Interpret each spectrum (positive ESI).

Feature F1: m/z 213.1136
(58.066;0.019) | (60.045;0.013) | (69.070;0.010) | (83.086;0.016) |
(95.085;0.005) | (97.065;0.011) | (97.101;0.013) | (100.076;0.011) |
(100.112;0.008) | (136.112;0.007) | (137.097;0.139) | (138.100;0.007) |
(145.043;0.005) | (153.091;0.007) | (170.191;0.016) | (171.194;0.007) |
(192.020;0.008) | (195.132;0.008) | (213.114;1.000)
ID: Best ion formula, uncertain: C12H13N4+. This scan alone may not settle the call. Elutes at 8.2 min.

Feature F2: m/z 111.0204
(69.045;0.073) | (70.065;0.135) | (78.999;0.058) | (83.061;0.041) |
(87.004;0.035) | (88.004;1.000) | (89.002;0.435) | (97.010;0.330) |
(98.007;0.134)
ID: Unassigned. Elutes at 8.3 min.

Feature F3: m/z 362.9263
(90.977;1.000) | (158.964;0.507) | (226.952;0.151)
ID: Likely salt cluster ion: C5H5O10Na6+. Elutes at 8.3 min.

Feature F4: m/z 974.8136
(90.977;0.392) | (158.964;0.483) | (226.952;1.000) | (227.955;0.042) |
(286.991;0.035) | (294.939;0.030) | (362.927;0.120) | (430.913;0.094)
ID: Likely salt cluster ion: C14H10O24F6Na13+. Elutes at 8.3 min.

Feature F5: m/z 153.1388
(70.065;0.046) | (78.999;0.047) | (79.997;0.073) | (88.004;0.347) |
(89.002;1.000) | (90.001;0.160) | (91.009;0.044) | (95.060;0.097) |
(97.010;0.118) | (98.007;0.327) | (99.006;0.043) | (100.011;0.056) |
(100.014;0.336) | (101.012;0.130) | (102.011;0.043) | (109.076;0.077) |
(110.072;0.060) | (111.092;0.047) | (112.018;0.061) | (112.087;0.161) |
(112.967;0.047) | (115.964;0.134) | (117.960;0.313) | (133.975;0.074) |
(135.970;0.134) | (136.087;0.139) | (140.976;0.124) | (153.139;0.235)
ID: The ion is C9H17N2+. This scan alone may not settle the call. Much of the strong signal is not assigned to this ion. Elutes at 8.3 min.

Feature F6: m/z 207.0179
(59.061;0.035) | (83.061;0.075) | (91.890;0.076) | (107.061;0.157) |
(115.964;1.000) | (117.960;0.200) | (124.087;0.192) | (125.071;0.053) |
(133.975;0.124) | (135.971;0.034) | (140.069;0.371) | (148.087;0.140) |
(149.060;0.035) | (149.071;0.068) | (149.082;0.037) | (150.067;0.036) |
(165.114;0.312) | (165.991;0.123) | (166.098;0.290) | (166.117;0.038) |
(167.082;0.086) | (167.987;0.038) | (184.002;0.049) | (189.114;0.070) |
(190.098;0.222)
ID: Likely inorganic or metal-containing ion. This scan alone may not settle the call. Elutes at 8.3 min.

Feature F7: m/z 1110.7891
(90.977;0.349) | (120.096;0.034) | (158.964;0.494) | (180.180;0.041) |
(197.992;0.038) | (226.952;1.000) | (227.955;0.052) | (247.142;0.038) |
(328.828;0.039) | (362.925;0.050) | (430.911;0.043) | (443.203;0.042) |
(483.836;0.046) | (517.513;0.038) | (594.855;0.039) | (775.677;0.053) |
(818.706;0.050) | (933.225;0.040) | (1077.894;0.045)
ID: Likely salt cluster ion: C16H12O28F6Na15+. Elutes at 8.3 min.

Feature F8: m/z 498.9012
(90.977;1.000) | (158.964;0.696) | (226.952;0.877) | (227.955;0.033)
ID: Likely salt cluster ion: C7H3O10F6Na6+. Elutes at 8.3 min.

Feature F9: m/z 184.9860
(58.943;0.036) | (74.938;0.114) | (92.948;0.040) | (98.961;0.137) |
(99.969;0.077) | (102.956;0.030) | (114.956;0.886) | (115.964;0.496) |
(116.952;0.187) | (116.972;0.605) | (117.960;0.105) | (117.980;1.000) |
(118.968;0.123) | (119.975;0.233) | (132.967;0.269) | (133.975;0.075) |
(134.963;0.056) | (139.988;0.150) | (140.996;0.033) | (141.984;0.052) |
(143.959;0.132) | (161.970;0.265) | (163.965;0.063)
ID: Likely inorganic or metal-containing ion. Elutes at 8.3 min.

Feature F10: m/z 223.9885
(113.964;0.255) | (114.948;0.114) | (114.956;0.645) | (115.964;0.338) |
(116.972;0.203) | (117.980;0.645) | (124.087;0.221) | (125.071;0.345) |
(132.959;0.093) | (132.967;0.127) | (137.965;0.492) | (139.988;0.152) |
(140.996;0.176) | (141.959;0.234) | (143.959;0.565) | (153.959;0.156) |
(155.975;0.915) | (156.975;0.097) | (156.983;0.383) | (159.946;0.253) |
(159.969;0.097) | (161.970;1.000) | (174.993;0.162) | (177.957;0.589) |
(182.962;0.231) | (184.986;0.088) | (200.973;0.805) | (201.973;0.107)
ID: Likely inorganic or metal-containing ion. Elutes at 8.3 min.

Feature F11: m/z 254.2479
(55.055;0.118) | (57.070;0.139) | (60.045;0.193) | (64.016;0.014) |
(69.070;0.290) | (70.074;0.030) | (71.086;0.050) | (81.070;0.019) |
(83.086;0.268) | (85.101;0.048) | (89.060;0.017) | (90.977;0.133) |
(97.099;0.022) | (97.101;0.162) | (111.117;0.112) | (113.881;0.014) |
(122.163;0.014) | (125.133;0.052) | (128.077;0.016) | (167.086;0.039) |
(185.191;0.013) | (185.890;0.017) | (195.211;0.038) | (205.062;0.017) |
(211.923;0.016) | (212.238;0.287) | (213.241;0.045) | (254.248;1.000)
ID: Likely formula C16H31NO ([M+H]+, ion C16H32NO+). Elutes at 8.3 min.
Peak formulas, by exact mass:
m/z 254.248 C16H32NO+ (precursor)
m/z 212.238 C14H30N+ loss of C2H2O
m/z 195.211 C14H27+ loss of C2H5NO
m/z 185.191 C12H25O+ loss of C4H7N
m/z 125.133 C9H17+
m/z 111.117 C8H15+
m/z 97.101 C7H13+
m/z 85.101 C6H13+
m/z 83.086 C6H11+
m/z 81.070 C6H9+
m/z 71.086 C5H11+
m/z 69.070 C5H9+
m/z 60.045 C2H6NO+
m/z 57.070 C4H9+
m/z 55.055 C4H7+

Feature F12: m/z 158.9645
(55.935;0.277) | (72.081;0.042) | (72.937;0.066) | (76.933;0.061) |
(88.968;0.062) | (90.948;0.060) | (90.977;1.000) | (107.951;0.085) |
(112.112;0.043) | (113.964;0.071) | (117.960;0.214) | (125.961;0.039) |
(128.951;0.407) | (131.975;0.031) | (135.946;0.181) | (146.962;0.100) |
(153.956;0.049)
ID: Likely inorganic or metal-containing ion. Elutes at 8.3 min.

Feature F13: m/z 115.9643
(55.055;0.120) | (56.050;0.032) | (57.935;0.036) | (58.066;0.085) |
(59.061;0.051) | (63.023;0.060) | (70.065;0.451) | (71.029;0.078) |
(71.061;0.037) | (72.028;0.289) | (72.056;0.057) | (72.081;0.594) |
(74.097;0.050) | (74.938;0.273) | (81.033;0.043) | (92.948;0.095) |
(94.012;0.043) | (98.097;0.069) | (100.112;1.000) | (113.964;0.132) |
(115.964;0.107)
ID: Not annotated. Elutes at 8.3 min.

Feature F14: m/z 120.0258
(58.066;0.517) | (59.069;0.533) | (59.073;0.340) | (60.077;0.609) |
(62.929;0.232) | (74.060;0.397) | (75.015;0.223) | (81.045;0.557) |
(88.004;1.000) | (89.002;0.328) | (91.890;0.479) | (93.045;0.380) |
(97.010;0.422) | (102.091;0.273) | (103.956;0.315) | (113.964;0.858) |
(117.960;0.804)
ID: Unknown. Elutes at 8.3 min.

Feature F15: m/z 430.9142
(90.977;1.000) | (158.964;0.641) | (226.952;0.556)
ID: Likely salt cluster ion: C6H6O12Na7+. Elutes at 8.3 min.

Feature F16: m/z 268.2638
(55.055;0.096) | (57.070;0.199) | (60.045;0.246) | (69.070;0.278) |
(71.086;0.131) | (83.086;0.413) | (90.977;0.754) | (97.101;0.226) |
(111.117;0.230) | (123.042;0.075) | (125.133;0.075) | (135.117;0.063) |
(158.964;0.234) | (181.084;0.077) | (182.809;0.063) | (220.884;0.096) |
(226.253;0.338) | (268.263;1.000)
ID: Best ion formula, uncertain: C17H34NO+. Elutes at 8.4 min.
Structure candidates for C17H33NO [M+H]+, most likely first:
N-[(E)-pentadec-2-enyl]acetamide, CCCCCCCCCCCCC=CCNC(C)=O: 37%
not listed: 63%
Peak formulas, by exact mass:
m/z 268.263 C17H34NO+ (precursor)
m/z 226.253 C15H32N+ loss of C2H2O
m/z 135.117 C10H15+
m/z 125.133 C9H17+
m/z 111.117 C8H15+
m/z 97.101 C7H13+
m/z 83.086 C6H11+
m/z 71.086 C5H11+
m/z 69.070 C5H9+
m/z 60.045 C2H6NO+
m/z 57.070 C4H9+
m/z 55.055 C4H7+

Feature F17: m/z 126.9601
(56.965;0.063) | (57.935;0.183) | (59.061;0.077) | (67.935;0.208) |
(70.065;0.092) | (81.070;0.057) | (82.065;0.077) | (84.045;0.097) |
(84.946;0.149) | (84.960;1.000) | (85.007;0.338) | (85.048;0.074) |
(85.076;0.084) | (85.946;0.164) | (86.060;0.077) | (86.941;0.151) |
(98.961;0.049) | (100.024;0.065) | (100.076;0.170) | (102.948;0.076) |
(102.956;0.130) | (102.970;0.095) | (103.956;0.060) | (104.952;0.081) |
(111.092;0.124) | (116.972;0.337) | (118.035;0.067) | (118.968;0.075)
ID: Likely inorganic or metal-containing ion. This scan alone may not settle the call. Elutes at 8.4 min.

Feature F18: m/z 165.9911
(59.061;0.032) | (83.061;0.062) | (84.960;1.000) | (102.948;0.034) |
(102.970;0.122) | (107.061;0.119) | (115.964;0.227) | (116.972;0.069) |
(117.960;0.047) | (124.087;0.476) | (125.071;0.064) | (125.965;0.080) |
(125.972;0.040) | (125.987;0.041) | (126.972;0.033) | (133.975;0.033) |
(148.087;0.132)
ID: Likely inorganic or metal-containing ion. This scan alone may not settle the call. Elutes at 8.4 min.

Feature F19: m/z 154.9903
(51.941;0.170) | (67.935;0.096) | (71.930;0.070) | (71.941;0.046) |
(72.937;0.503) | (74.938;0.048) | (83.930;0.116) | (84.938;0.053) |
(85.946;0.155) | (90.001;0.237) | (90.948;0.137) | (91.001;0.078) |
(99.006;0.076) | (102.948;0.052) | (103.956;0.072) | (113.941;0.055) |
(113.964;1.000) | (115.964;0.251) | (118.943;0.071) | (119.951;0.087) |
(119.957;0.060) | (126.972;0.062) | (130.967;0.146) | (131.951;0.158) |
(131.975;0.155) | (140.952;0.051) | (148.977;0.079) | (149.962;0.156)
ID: Likely inorganic or metal-containing ion. Elutes at 8.4 min.

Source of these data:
MS platform: Q Exactive
Study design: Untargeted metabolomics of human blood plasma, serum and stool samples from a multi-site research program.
Sample: run type: blank
Title: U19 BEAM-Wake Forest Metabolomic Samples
Keywords: Serum, Plasma, Fecal
MassIVE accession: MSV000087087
